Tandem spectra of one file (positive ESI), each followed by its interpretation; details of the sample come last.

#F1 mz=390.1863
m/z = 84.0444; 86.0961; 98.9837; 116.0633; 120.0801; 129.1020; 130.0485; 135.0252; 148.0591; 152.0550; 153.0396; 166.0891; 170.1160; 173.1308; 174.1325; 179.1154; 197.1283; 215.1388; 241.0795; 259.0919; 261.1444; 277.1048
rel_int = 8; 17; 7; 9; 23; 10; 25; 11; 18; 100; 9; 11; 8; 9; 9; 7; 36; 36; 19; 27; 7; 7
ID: Ion formula probably C16H28N3O8+. Estimated probability 0.68. tR 38 s.
Peaks:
  84.0444 = C4H6NO+
  86.0961 = C5H12N+
  120.0801 = C8H10N+
  129.1020 = C6H13N2O+
  130.0485 = C5H8NO3+
  148.0591 = C5H10NO4+
  152.0550 = C4H10NO5+
  170.1160 = C9H16NO2+
  173.1308 = C13H17+
  179.1154 = C10H15N2O+
  241.0795 = C10H13N2O5+
  277.1048 = C15H17O5+

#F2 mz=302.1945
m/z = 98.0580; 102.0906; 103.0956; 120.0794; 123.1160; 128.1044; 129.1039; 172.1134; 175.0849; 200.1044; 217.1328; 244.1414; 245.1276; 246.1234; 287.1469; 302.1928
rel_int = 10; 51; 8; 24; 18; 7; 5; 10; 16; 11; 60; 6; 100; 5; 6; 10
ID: Ion formula C15H28NO5+; adduct and structure open. This scan alone may not settle the call. tR 61 s.

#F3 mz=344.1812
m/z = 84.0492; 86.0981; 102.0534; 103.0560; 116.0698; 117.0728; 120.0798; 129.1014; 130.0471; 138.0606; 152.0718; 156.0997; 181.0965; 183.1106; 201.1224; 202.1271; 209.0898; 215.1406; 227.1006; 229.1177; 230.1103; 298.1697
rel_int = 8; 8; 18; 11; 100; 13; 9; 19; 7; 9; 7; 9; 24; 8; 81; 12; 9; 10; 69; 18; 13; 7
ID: [M+H]+ of C15H25N3O6; a weak lead is Glu-Val-Pro, CC(C)C(NC(=O)C(N)CCC(=O)O)C(=O)N1CCCC1C(=O)O or something close to it. Estimated probability 0.53. tR 39 s.
Peaks:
  102.0534 = C4H8NO2+
  116.0698 = C5H10NO2+
  120.0798 = C8H10N+
  129.1014 = C6H13N2O+
  156.0997 = C8H14NO2+
  181.0965 = C9H13N2O2+
  183.1106 = C9H15N2O2+
  201.1224 = C9H17N2O3+
  209.0898 = C10H13N2O3+
  227.1006 = C10H15N2O4+
  229.1177 = C10H17N2O4+
  230.1103 = C9H16N3O4+
Possible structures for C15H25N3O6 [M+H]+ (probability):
  Glu-Val-Pro, CC(C)C(NC(=O)C(N)CCC(=O)O)C(=O)N1CCCC1C(=O)O 0.53
  something else 0.47

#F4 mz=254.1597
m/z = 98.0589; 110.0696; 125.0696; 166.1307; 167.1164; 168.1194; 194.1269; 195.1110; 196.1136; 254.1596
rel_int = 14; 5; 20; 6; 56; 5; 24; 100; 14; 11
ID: [M+H]+ of C11H19N5O2; a weak lead is Verpacamide A, NC(N)=NCCCC1NC(=O)C2CCCN2C1=O or something close to it. Estimated probability 0.57. tR 27 s.
Peaks:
  98.0589 = C5H8NO+
  110.0696 = C5H8N3+
  125.0696 = C6H9N2O+
  167.1164 = C9H15N2O+
  194.1269 = C10H16N3O+
  195.1110 = C10H15N2O2+
  254.1596 = C11H20N5O2+ (precursor)
Possible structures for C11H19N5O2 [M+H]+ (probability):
  Verpacamide A, NC(N)=NCCCC1NC(=O)C2CCCN2C1=O 0.57
  something else 0.43

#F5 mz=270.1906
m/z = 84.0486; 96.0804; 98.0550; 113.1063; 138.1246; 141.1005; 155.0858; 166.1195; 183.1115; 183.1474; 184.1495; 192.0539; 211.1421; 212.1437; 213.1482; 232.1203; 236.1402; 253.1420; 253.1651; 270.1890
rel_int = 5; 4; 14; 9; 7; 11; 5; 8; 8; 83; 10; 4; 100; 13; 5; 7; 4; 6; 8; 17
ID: [M+H]+ of C12H23N5O2; a weak lead is cyclo(L-Leu-Arg), CC(C)CC1NC(=O)C(CCCNC(=N)N)NC1=O or something close to it. Likely class: Carboxylic acids and derivatives. Estimated probability 0.60. tR 58 s.
Peaks:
  96.0804 = C6H10N+
  113.1063 = C6H13N2+
  141.1005 = C7H13N2O+
  183.1115 = C9H15N2O2+
  183.1474 = C10H19N2O+
  211.1421 = C11H19N2O2+
  253.1651 = C12H21N4O2+
  270.1890 = C12H24N5O2+ (precursor)
Possible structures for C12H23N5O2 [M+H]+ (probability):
  cyclo(L-Leu-Arg), CC(C)CC1NC(=O)C(CCCNC(=N)N)NC1=O 0.60
  CCC(C)C1NC(=O)C(CCCNC(=N)N)NC1=O (in silico) 0.05
  something else 0.35

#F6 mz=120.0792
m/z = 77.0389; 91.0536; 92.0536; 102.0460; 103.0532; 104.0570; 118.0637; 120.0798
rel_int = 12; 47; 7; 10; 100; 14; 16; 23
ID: By mass alone: 118.0637 C8H8N+, 103.0532 C8H7+, 91.0536 C7H7+, 77.0389 C6H5+. Commonly read as 91.0536 (benzyl or tropylium), though other structures fit. No confident formula. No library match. tR 33 s.

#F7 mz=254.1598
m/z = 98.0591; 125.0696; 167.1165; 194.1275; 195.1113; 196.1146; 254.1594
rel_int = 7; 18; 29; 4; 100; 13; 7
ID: [M+H]+ of C11H19N5O2; a weak lead is Verpacamide A, NC(N)=NCCCC1NC(=O)C2CCCN2C1=O or something close to it. Estimated probability 0.68. tR 28 s.
Peaks:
  98.0591 = C5H8NO+
  125.0696 = C6H9N2O+
  167.1165 = C9H15N2O+
  194.1275 = C10H16N3O+
  195.1113 = C10H15N2O2+
  254.1594 = C11H20N5O2+ (precursor)
Possible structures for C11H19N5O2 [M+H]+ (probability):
  Verpacamide A, NC(N)=NCCCC1NC(=O)C2CCCN2C1=O 0.68
  something else 0.32

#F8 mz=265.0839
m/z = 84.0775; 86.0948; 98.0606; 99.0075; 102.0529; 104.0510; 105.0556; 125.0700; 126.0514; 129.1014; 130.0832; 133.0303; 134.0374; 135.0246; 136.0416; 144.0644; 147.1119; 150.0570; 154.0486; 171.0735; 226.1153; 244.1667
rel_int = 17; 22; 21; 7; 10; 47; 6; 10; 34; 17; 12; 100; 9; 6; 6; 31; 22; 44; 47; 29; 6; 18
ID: [M+H]+ of C9H16N2O5S; a weak lead is CSCCC(NC(=O)CC(N)C(=O)O)C(=O)O or something close to it. Estimated probability 0.51. tR 26 s.
Peaks:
  86.0948 = C5H12N+
  99.0075 = C4H3O3+
  102.0529 = C4H8NO2+
  104.0510 = C4H10NS+
  125.0700 = C6H9N2O+
  129.1014 = C6H13N2O+
  133.0303 = C5H9O2S+
  135.0246 = C8H7S+
  136.0416 = C4H10NO2S+
  144.0644 = C6H10NO3+
  147.1119 = C6H15N2O2+
  150.0570 = C5H12NO2S+
  154.0486 = C7H8NO3+
  171.0735 = C7H11N2O3+
Possible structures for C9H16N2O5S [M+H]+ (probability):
  CSCCC(NC(=O)CC(N)C(=O)O)C(=O)O 0.41
  Asp-Met, CSCCC(NC(=O)C(N)CC(=O)O)C(=O)O 0.04
  something else 0.55

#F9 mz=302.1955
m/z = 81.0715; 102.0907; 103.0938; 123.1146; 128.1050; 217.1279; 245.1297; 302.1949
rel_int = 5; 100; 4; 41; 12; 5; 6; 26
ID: Tentatively CC1(C)CC(OC(=O)CCC(=O)O)CC(C)(C)N1CCO (C15H27NO5, [M+H]+). Estimated probability 0.65. tR 59 s.
Peaks:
  102.0907 = C5H12NO+
  123.1146 = C9H15+
  128.1050 = C7H14NO+
  302.1949 = C15H28NO5+ (precursor)
Possible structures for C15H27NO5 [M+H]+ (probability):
  CC1(C)CC(OC(=O)CCC(=O)O)CC(C)(C)N1CCO 0.65
  CC1(C)CC(O)CC(C)(C)N1CCOC(=O)CCC(=O)O 0.05
  CCON1C(C)(C)CC(OC(=O)CCC(=O)O)CC1(C)C 0.04
  CC(O)N1C(C)(C)CC(OC(=O)CCC(=O)O)CC1(C)C 0.03
  something else 0.23

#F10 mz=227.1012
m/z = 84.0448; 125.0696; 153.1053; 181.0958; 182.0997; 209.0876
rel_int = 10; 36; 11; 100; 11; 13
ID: [M+H]+ of C10H14N2O4; a weak lead is Cyclo(Pro-Glu), O=C(O)CCC1NC(=O)C2CCCN2C1=O or something close to it. Estimated probability 0.53. tR 41 s.
Peaks:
  84.0448 = C4H6NO+
  125.0696 = C6H9N2O+
  181.0958 = C9H13N2O2+
Possible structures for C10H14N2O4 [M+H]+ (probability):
  Cyclo(Pro-Glu), O=C(O)CCC1NC(=O)C2CCCN2C1=O 0.53
  CC(C(=O)O)N1CC(=O)N2CCCC2C1=O 0.04
  something else 0.43

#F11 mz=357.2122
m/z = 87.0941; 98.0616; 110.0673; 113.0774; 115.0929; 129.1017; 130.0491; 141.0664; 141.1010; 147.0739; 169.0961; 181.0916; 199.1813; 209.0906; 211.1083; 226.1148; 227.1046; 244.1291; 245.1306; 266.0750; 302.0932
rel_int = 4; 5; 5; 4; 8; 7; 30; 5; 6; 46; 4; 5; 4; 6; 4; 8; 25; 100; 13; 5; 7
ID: [M+H]+ of C16H28N4O5; a weak lead is Ile-Pro-Gln, CCC(C)C(N)C(=O)N1CCCC1C(=O)NC(CCC(N)=O)C(=O)O or something close to it. This scan alone may not settle the call. Estimated probability 0.52. tR 44 s.
Peaks:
  129.1017 = C6H13N2O+
  130.0491 = C5H8NO3+
  141.1010 = C7H13N2O+
  147.0739 = C5H11N2O3+
  169.0961 = C8H13N2O2+
  181.0916 = C4H13N4O4+
  209.0906 = C10H13N2O3+
  226.1148 = C10H16N3O3+
Possible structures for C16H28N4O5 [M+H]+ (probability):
  Ile-Pro-Gln, CCC(C)C(N)C(=O)N1CCCC1C(=O)NC(CCC(N)=O)C(=O)O 0.35
  Leu-Pro-Gln, CC(C)CC(N)C(=O)N1CCCC1C(=O)NC(CCC(N)=O)C(=O)O 0.18
  something else 0.47

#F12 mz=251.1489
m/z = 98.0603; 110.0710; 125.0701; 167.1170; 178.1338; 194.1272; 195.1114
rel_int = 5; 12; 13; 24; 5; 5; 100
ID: C12H19N4O2+; most likely C12H18N4O2 as [M+H]+. No structure assigned. Likely class: Carboxylic acids and derivatives. Estimated probability 0.84. tR 30 s.
Peaks:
  98.0603 = C5H8NO+
  110.0710 = C5H8N3+
  125.0701 = C6H9N2O+
  167.1170 = C9H15N2O+
  194.1272 = C10H16N3O+
  195.1114 = C10H15N2O2+
Possible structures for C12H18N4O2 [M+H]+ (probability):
  Cyclo(histidyl-leucyl), CC(C)CC1NC(=O)C(Cc2cnc[nH]2)NC1=O 0.37
  something else 0.63

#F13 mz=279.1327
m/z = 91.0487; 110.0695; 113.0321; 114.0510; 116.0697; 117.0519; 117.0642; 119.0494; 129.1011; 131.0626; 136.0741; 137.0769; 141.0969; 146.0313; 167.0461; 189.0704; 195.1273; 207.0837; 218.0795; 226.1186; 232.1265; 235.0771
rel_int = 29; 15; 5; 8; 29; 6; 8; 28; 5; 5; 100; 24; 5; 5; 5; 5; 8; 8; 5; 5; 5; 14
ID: C14H19N2O4+; most likely C14H18N2O4 as [M+H]+. No structure assigned. Estimated probability 0.84. tR 50 s.
Peaks:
  91.0487 = C2H7N2O2+
  113.0321 = C4H5N2O2+
  116.0697 = C5H10NO2+
  117.0642 = C4H9N2O2+
  129.1011 = C6H13N2O+
  136.0741 = C8H10NO+
  167.0461 = C12H7O+
  218.0795 = C12H12NO3+

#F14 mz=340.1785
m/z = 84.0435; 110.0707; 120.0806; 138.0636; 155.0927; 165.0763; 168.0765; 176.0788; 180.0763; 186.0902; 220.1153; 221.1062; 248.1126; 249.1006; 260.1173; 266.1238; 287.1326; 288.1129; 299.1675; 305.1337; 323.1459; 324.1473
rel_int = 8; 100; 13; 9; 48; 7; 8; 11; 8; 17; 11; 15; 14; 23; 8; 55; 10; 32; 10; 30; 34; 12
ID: Likely metal adduct ion. Estimated probability 0.62. tR 68 s.

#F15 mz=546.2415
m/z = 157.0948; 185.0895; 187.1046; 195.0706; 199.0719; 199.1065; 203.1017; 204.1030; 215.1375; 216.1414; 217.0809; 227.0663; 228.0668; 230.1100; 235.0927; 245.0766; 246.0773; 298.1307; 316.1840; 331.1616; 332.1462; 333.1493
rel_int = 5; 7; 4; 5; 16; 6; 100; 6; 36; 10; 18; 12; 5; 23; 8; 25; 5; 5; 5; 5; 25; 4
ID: C22H36N5O11+; most likely C22H35N5O11 as [M+H]+. No structure assigned. Estimated probability 0.87. tR 56 s.
Peaks:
  157.0948 = C7H13N2O2+
  185.0895 = C8H13N2O3+
  195.0706 = C4H11N4O5+
  199.1065 = C9H15N2O3+
  203.1017 = C8H15N2O4+
  215.1375 = C10H19N2O3+
  217.0809 = C8H13N2O5+
  230.1100 = C9H16N3O4+
  316.1840 = C14H26N3O5+
  331.1616 = C18H23N2O4+
  332.1462 = C18H22NO5+
Possible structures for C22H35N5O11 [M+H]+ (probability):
  CC(C)C(NC(=O)C(CCC(=O)O)NC(=O)C(N)CC(=O)O)C(=O)N1CCCC1C(=O)NC(CO)C(=O)O (in silico) 0.13
  CC(C)C(NC(=O)C(CC(=O)O)NC(=O)C(N)CCC(=O)O)C(=O)N1CCCC1C(=O)NC(CO)C(=O)O (in silico) 0.04
  something else 0.83

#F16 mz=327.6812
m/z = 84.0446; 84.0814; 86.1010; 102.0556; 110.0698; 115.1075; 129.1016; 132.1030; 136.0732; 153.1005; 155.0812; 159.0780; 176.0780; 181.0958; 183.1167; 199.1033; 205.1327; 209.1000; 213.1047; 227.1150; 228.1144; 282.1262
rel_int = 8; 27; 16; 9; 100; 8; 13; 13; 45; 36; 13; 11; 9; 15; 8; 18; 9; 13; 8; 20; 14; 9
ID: By mass alone: 84.0446 C4H6NO+. No confident formula. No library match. tR 29 s.

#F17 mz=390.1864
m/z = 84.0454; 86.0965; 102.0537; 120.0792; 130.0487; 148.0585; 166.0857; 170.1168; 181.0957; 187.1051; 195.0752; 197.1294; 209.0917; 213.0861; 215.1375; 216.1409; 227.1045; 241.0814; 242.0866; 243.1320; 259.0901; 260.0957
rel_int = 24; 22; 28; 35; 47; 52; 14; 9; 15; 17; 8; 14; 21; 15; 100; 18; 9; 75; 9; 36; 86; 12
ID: [M+H]+ of C16H27N3O8; a weak lead is Leu-Glu-Glu, CC(C)CC(N)C(=O)NC(CCC(=O)O)C(=O)NC(CCC(=O)O)C(=O)O or something close to it. Estimated probability 0.50. tR 35 s.
Peaks:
  86.0965 = C5H12N+
  102.0537 = C4H8NO2+
  120.0792 = C8H10N+
  130.0487 = C5H8NO3+
  148.0585 = C5H10NO4+
  166.0857 = C9H12NO2+
  170.1168 = C9H16NO2+
  181.0957 = C9H13N2O2+
  187.1051 = C8H15N2O3+
  195.0752 = C9H11N2O3+
  197.1294 = C15H17+
  209.0917 = C10H13N2O3+
  213.0861 = C9H13N2O4+
  215.1375 = C10H19N2O3+
  227.1045 = C15H15O2+
  243.1320 = C11H19N2O4+
  259.0901 = C10H15N2O6+
Possible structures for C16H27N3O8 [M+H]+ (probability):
  Leu-Glu-Glu, CC(C)CC(N)C(=O)NC(CCC(=O)O)C(=O)NC(CCC(=O)O)C(=O)O 0.07
  Ile-Glu-Glu, CCC(C)C(N)C(=O)NC(CCC(=O)O)C(=O)NC(CCC(=O)O)C(=O)O 0.05
  something else 0.88

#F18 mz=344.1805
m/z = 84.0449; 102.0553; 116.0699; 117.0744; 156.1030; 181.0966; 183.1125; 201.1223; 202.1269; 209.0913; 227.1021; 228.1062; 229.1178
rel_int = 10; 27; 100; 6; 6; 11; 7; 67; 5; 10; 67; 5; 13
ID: [M+H]+ of C15H25N3O6; a weak lead is Glu-Val-Pro, CC(C)C(NC(=O)C(N)CCC(=O)O)C(=O)N1CCCC1C(=O)O or something close to it. Estimated probability 0.56. tR 36 s.
Peaks:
  84.0449 = C4H6NO+
  102.0553 = C4H8NO2+
  116.0699 = C5H10NO2+
  181.0966 = C9H13N2O2+
  183.1125 = C9H15N2O2+
  201.1223 = C9H17N2O3+
  209.0913 = C10H13N2O3+
  227.1021 = C10H15N2O4+
Possible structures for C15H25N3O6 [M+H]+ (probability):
  Glu-Val-Pro, CC(C)C(NC(=O)C(N)CCC(=O)O)C(=O)N1CCCC1C(=O)O 0.56
  something else 0.44

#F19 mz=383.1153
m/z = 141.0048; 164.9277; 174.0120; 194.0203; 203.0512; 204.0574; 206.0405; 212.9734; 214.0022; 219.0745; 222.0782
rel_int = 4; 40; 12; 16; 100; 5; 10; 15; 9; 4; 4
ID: Ion formula probably C12H24NaO12+. Estimated probability 0.66. tR 19 s.
Peaks:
  203.0512 = C6H12NaO6+

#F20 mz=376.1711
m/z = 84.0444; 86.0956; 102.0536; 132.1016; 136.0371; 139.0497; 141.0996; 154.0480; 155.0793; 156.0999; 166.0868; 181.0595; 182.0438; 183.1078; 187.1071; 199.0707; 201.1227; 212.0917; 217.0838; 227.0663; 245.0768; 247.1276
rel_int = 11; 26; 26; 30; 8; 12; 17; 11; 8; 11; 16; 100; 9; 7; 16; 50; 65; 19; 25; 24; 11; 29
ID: [M+H]+ of C15H25N3O8; a weak lead is Glu-Asp-Leu, CC(C)CC(NC(=O)C(CC(=O)O)NC(=O)C(N)CCC(=O)O)C(=O)O or something close to it. Estimated probability 0.50. tR 55 s.
Peaks:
  84.0444 = C4H6NO+
  86.0956 = C5H12N+
  102.0536 = C4H8NO2+
  132.1016 = C6H14NO2+
  136.0371 = C7H6NO2+
  139.0497 = C6H7N2O2+
  141.0996 = C7H13N2O+
  154.0480 = C7H8NO3+
  155.0793 = C7H11N2O2+
  156.0999 = C8H14NO2+
  181.0595 = C8H9N2O3+
  182.0438 = C8H8NO4+
  187.1071 = C8H15N2O3+
  199.0707 = C8H11N2O4+
  201.1227 = C9H17N2O3+
  217.0838 = C13H13O3+
  247.1276 = C10H19N2O5+
Possible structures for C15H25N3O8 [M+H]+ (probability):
  Glu-Asp-Leu, CC(C)CC(NC(=O)C(CC(=O)O)NC(=O)C(N)CCC(=O)O)C(=O)O 0.18
  Glu-Asp-Ile, CCC(C)C(NC(=O)C(CC(=O)O)NC(=O)C(N)CCC(=O)O)C(=O)O 0.08
  something else 0.74

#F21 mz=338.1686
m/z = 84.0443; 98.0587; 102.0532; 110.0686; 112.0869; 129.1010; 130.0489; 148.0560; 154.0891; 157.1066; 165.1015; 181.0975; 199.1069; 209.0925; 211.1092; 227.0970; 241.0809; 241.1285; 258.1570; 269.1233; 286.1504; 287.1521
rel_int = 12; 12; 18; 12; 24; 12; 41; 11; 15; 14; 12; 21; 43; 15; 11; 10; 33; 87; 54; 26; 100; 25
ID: By mass alone: 130.0489 C5H8NO3+, 102.0532 C4H8NO2+, 84.0443 C4H6NO+. No confident formula. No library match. tR 44 s.

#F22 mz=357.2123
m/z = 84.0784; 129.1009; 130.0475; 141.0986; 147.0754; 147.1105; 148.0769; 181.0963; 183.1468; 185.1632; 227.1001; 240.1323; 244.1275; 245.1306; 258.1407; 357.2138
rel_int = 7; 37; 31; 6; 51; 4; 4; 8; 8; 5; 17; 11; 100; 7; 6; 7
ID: [M+H]+ of C16H28N4O5; a weak lead is Ile-Pro-Gln, CCC(C)C(N)C(=O)N1CCCC1C(=O)NC(CCC(N)=O)C(=O)O or something close to it. Estimated probability 0.52. tR 43 s.
Peaks:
  129.1009 = C6H13N2O+
  147.0754 = C5H11N2O3+
  147.1105 = C6H15N2O2+
  181.0963 = C9H13N2O2+
  183.1468 = C10H19N2O+
  185.1632 = C10H21N2O+
  227.1001 = C10H15N2O4+
  240.1323 = C11H18N3O3+
  244.1275 = C10H18N3O4+
  258.1407 = C11H20N3O4+
  357.2138 = C16H29N4O5+ (precursor)
Possible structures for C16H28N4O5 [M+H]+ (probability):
  Ile-Pro-Gln, CCC(C)C(N)C(=O)N1CCCC1C(=O)NC(CCC(N)=O)C(=O)O 0.38
  Leu-Pro-Gln, CC(C)CC(N)C(=O)N1CCCC1C(=O)NC(CCC(N)=O)C(=O)O 0.20
  something else 0.42

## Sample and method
Source: Staphylococcus aureus
MS platform: impact
Sample: method: positive polarity, MS2; time: 5.25 h; medium: RPMI + 10% LB; strain: D712
Title: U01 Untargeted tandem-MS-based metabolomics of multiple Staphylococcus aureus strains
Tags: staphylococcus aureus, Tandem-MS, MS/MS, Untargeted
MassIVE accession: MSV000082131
